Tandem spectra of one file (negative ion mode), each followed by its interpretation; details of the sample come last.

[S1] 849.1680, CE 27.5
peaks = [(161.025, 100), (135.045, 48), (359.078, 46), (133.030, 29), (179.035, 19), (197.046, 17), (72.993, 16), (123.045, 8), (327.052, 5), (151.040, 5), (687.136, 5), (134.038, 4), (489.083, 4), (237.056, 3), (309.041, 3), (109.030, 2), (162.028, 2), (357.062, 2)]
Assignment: Small ions: 123.045 C7H7O2-, 72.993 C2HO3-. No formula scored well. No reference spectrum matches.

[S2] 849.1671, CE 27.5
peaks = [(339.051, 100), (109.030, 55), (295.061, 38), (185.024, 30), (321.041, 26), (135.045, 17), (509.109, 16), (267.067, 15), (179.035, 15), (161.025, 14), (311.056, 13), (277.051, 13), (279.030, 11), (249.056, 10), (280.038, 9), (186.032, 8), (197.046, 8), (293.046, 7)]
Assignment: Small ions: 109.030 C6H5O2-. No formula scored well. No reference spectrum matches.

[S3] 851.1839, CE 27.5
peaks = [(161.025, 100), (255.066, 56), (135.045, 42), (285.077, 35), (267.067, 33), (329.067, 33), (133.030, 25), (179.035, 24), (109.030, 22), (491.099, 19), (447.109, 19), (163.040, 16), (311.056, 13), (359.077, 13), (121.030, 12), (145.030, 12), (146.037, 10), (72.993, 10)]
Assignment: Small ions: 109.030 C6H5O2-, 72.993 C2HO3-. No formula scored well. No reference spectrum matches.

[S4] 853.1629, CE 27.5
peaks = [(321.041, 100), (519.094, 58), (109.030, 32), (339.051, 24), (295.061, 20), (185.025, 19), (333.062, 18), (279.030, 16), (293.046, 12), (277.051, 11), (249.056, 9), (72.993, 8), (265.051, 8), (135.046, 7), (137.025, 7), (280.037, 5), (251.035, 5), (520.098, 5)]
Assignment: Small ions: 109.030 C6H5O2-, 72.993 C2HO3-. No formula scored well. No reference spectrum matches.

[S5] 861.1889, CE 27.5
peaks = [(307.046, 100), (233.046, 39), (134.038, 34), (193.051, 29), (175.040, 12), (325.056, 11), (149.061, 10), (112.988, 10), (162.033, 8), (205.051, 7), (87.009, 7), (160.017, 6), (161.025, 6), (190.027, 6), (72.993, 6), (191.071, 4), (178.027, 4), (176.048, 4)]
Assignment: Small ions: 87.009 C3H3O3-, 72.993 C2HO3-. No formula scored well. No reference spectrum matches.

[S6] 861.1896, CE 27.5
peaks = [(161.025, 100, "C9H5O3-"), (359.078, 54, "C18H15O8-"), (133.030, 34, "C8H5O2-"), (112.988, 23, "C4HO4-"), (135.045, 23, "C8H7O2-"), (134.038, 19, "C8H6O2-•"), (197.046, 17, "C9H9O5-"), (193.051, 17, "C10H9O4-"), (72.993, 16, "C2HO3-"), (307.046, 15, "C14H11O8-"), (179.035, 14, "C9H7O4-"), (325.057, 10, "C14H13O9-"), (123.045, 6, "C7H7O2-"), (177.020, 6, "C9H5O4-"), (233.045, 6, "C12H9O5-"), (87.009, 3), (149.061, 3), (162.029, 2)]
Assignment: Best ion formula, uncertain: C42H37O20-. (p = 0.65).

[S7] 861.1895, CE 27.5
peaks = [(161.025, 100, "C9H5O3-"), (359.078, 54, "C18H15O8-"), (133.030, 23, "C8H5O2-"), (112.988, 23, "C4HO4-"), (135.045, 21, "C8H7O2-"), (197.046, 18, "C9H9O5-"), (72.993, 14, "C2HO3-"), (179.035, 14, "C9H7O4-"), (134.038, 14, "C8H6O2-•"), (307.046, 14, "C14H11O8-"), (193.051, 12, "C10H9O4-"), (123.045, 6, "C7H7O2-"), (325.057, 5, "C14H13O9-"), (233.045, 5, "C12H9O5-"), (360.082, 3), (162.029, 3), (87.009, 3), (175.040, 3)]
Assignment: Best ion formula, uncertain: C42H37O20-. (p = 0.65).

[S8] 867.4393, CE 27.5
peaks = [(487.344, 100, "C30H47O5-"), (529.354, 20, "C32H49O6-"), (488.347, 8), (501.359, 6, "C31H49O5-"), (101.025, 5, "C4H5O3-"), (73.030, 5, "C3H5O2-"), (161.025, 4, "C9H5O3-"), (131.035, 3), (661.394, 3), (497.330, 2)]
Assignment: Likely CC1(C)CCC2(C(=O)OC3OC(CO)C(O)C(O)C3O)CCC3(C)C(=CCC4C5(C)CC(O)C(OC6OCC(O)C(OC(=O)CC(=O)O)C6O)C(C)(CO)C5CCC43C)C2C1 or a close isomer (C44H68O17, [M-H]-). (p = 0.84).
Candidates for C44H68O17 [M-H]-, with the chance of each: CC1(C)CCC2(C(=O)OC3OC(CO)C(O)C(O)C3O)CCC3(C)C(=CCC4C5(C)CC(O)C(OC6OCC(O)C(OC(=O)CC(=O)O)C6O)C(C)(CO)C5CCC43C)C2C1: 22%; something else: 78%

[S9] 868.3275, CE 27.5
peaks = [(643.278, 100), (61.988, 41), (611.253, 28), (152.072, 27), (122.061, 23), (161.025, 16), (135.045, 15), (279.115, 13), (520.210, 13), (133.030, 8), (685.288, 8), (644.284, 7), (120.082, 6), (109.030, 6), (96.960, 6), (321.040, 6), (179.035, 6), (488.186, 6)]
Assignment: Small ions: 152.072 C8H10NO2-, 122.061 C7H8NO-, 120.082 C8H10N-, 109.030 C6H5O2-. No formula scored well. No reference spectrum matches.

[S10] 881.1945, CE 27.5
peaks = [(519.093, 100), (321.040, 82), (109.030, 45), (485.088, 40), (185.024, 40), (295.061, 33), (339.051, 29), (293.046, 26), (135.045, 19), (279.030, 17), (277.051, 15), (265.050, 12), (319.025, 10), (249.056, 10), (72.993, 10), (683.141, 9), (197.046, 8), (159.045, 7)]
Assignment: Small ions: 109.030 C6H5O2-, 72.993 C2HO3-. No formula scored well. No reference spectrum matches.

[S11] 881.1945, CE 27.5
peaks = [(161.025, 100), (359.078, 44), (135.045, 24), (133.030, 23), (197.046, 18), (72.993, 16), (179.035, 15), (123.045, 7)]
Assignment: Small ions: 123.045 C7H7O2-, 72.993 C2HO3-. No formula scored well. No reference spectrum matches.

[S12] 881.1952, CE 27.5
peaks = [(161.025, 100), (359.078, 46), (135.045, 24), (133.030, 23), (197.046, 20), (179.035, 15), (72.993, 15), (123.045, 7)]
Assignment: Small ions: 123.045 C7H7O2-, 72.993 C2HO3-. No formula scored well. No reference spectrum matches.

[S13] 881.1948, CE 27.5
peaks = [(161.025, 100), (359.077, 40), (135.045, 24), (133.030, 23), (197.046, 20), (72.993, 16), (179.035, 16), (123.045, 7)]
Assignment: Small ions: 123.045 C7H7O2-, 72.993 C2HO3-. No formula scored well. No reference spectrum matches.

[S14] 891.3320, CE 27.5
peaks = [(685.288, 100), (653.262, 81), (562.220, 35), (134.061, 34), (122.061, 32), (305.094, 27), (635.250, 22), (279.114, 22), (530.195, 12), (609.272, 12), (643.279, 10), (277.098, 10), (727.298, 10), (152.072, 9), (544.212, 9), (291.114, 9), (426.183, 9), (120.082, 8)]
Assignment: Small ions: 152.072 C8H10NO2-, 122.061 C7H8NO-, 120.082 C8H10N-. No formula scored well. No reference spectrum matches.

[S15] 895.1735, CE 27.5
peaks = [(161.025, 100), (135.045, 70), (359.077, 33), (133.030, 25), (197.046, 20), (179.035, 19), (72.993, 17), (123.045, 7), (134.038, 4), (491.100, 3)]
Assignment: Small ions: 123.045 C7H7O2-, 72.993 C2HO3-. No formula scored well. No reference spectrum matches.
